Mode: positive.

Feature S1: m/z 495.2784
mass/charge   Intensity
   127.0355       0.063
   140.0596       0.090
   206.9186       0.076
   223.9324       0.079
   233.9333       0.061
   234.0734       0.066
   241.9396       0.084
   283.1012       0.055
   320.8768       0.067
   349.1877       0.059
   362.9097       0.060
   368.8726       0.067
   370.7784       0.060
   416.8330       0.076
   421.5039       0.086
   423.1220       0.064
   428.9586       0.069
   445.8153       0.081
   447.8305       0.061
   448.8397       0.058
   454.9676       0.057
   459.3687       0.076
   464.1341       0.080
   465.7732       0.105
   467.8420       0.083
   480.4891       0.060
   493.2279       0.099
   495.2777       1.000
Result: Ion formula probably C21H44NaO11+. Another ion of the same compound would help confirm this. Retention time: 3.0 min.

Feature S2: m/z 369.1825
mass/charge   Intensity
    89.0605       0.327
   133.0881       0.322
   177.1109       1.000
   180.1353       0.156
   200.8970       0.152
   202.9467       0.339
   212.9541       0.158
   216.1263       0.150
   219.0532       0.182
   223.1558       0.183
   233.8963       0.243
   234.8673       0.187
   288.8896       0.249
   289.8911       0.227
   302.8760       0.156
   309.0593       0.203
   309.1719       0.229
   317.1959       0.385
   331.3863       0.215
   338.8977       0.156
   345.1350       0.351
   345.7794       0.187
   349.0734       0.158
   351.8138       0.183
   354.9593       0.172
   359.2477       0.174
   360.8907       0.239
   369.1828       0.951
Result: Ion formula probably C21H25N2O4+. Some main peaks are unassigned, so the spectrum may be mixed. Retention time: 3.1 min.

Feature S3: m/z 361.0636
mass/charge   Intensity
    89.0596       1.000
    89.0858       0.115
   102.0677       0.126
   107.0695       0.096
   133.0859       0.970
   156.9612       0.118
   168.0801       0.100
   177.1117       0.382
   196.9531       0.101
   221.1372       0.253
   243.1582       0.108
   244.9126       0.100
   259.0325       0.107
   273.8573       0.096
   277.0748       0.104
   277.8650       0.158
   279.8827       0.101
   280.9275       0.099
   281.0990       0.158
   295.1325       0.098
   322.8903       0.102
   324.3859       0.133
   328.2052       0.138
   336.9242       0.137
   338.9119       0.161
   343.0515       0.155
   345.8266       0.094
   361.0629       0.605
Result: Precursor loses H2O to 343.0515, HPO3 to 281.0990. Formula: undetermined. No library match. Retention time: 3.1 min.

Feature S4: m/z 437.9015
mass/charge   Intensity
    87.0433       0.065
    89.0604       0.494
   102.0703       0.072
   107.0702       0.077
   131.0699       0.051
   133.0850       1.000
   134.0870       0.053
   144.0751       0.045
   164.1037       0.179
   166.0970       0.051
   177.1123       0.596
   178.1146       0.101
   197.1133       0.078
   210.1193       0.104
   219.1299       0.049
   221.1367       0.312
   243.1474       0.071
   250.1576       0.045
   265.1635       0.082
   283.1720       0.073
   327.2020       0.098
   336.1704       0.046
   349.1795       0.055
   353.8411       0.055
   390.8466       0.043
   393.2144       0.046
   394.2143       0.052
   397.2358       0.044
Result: Formula: undetermined. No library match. Retention time: 3.7 min.

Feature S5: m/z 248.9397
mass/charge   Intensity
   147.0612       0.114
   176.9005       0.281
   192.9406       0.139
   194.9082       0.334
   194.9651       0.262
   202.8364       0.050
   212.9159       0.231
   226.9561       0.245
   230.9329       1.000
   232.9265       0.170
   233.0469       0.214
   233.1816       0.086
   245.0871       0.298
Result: Precursor loses 3 H2O to 194.9082. Ranked ion formulas (unconfirmed): C7H7BrClN2O+ (score 0.37, explains 38%). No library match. Retention time: 5.2 min.

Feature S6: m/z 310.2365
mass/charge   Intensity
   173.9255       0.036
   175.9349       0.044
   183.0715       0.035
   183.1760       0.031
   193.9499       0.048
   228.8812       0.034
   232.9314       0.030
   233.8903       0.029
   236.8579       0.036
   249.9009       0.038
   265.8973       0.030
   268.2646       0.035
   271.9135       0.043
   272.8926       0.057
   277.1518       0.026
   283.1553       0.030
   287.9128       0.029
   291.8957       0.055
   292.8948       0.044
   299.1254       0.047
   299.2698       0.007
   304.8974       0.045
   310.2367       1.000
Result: Ion formula C16H33NNaO3+; adduct and structure open. Another ion of the same compound would help confirm this. Retention time: 5.3 min.

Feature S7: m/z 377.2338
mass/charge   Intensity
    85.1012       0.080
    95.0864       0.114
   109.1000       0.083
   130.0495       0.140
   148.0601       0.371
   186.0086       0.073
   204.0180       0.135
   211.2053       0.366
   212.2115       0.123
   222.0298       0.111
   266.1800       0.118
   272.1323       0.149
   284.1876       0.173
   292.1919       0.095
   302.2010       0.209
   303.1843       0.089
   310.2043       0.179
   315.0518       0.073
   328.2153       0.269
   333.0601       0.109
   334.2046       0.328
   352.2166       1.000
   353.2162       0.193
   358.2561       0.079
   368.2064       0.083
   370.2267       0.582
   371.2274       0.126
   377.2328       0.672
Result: Precursor loses C2H5NO2 to 302.2010. Formula: undetermined. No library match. Retention time: 5.9 min.

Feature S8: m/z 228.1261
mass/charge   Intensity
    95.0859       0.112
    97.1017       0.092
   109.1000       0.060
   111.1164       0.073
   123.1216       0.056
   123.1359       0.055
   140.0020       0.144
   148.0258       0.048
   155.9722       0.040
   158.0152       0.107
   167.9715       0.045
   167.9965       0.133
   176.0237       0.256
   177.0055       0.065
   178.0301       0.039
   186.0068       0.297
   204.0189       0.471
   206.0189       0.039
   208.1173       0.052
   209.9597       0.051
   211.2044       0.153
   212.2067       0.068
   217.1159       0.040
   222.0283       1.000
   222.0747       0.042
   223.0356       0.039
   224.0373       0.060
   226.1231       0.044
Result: Formula: undetermined. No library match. Retention time: 5.9 min.

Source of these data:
Source: Homo sapiens
MS platform: maXis
Preparation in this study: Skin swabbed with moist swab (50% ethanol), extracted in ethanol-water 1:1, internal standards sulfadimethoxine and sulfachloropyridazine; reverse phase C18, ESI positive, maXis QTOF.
Clinical group: healthy
Method: C18 reverse phase, ESI positive, maXis
Extract: ethanol-water 1:1
Material: facial skin swab
Dataset: Shiseido skin samples
Keywords: skin, beauty products
Repository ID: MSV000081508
